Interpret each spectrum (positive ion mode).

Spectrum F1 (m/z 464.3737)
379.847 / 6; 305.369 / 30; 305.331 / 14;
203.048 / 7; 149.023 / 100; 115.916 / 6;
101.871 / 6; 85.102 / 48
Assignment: C28H50NO4+; most likely C28H46O4 as [M+NH4]+. No structure assigned. Class: Benzene and substituted derivatives. Confidence 0.70. Observed at 5.8 min.
Ranked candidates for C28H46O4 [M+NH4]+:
  0.30 Didecyl phthalate, CCCCCCCCCCOC(=O)c1ccccc1C(=O)OCCCCCCCCCC
  0.03 2-(15-methyl-6-propylhexadecan-7-yl)oxycarbonylbenzoic acid, CCCCCC(CCC)C(CCCCCCCC(C)C)OC(=O)c1ccccc1C(=O)O
  0.67 none of these
Annotated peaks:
  m/z 149.023 C8H5O3+
  m/z 85.102 C6H13+

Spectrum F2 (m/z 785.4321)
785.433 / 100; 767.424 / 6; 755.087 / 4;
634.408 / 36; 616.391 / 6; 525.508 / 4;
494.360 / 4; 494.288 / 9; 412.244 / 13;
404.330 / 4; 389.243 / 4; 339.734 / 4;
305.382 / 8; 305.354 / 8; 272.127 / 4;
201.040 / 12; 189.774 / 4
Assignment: C44H62N2NaO9+; most likely C44H62N2O9 as [M+Na]+. No structure assigned. Confidence 0.88. Observed at 6.4 min.
Annotated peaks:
  m/z 785.433 precursor
  m/z 767.424 C44H60N2NaO8+ (H2O lost)
  m/z 634.408 C37H57NNaO6+
  m/z 494.360 C30H49NNaO3+
  m/z 494.288 C28H41NNaO5+
  m/z 404.330 C27H43NNa+
  m/z 201.040 C8H9O6+

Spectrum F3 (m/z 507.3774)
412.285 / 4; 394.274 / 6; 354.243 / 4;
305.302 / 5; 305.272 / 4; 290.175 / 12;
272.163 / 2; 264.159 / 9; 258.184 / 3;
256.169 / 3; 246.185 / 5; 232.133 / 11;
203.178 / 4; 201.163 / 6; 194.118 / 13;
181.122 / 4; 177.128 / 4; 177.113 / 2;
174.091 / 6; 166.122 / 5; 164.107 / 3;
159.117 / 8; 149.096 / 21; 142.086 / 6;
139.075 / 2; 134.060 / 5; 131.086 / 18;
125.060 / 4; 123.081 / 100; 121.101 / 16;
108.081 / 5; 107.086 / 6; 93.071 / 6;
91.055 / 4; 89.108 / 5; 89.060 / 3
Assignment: Low-mass fragments fit 159.117 C12H15+, 149.096 C10H13O+, 131.086 C10H11+, 123.081 C8H11O+, 121.101 C9H13+, 107.086 C8H11+, 93.071 C7H9+, 89.108 C4H13N2+. Formula candidates: C29H51N2O5+ 0.16. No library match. Observed at 6.8 min.

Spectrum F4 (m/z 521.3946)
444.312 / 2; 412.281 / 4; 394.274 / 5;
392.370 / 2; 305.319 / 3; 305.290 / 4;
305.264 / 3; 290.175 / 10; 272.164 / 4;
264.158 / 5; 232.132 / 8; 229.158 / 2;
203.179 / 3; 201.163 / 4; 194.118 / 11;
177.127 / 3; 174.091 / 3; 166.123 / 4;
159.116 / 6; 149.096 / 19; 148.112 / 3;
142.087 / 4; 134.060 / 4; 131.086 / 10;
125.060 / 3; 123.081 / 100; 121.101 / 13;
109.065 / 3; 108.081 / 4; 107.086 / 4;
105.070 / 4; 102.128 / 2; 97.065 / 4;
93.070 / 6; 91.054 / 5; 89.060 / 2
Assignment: Ion formula probably C30H53N2O5+. Confidence 0.53. Observed at 6.9 min.
Annotated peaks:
  m/z 290.175 C17H24NO3+
  m/z 201.163 C15H21+
  m/z 194.118 C11H16NO2+
  m/z 159.116 C12H15+
  m/z 149.096 C10H13O+
  m/z 134.060 C8H8NO+
  m/z 131.086 C10H11+
  m/z 123.081 C8H11O+
  m/z 121.101 C9H13+
  m/z 108.081 C7H10N+
  m/z 105.070 C8H9+
  m/z 93.070 C7H9+
  m/z 91.054 C7H7+

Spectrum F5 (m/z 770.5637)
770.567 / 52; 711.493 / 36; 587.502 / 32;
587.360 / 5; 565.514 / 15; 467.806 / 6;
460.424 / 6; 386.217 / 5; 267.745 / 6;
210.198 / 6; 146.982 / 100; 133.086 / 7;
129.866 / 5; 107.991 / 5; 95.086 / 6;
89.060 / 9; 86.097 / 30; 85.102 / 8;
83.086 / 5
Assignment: C41H82NNaO8P+; most likely C41H82NO8P as [M+Na]+. No structure assigned. Class: Glycerophospholipids. Confidence 0.87. Observed at 7.8 min.
Annotated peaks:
  m/z 770.567 precursor
  m/z 711.493 C38H73NaO8P+ (C3H9N lost)
  m/z 565.514 C34H70NaO4+
  m/z 146.982 C2H5NaO4P+
  m/z 95.086 C7H11+
  m/z 86.097 C5H12N+
  m/z 85.102 C6H13+
  m/z 83.086 C6H11+

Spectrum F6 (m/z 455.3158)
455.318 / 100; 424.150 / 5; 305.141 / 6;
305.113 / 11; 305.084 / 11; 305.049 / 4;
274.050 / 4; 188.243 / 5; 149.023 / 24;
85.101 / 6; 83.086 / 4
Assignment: Low-mass fragments fit 85.101 C6H13+, 83.086 C6H11+. Formula: undetermined. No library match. Observed at 8.9 min.

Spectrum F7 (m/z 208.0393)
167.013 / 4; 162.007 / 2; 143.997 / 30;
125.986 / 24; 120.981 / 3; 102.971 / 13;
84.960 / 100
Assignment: Probably not a sample metabolite as such: calcium adduct ion, CaC7H10N3O2+. Confidence 0.80. Observed at 9.0 min.

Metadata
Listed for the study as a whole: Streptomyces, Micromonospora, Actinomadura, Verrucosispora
Acquired on: Q Exactive
Run details: strain: PTE-069; material: bacterial culture crude extract; method: Q Exactive, C18, positive mode; time: 7 days; extract: ethyl acetate; medium: medium A1
Data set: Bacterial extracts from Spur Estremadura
Tags: Spur Estremadura, Bacteria, Marine bacteria
MassIVE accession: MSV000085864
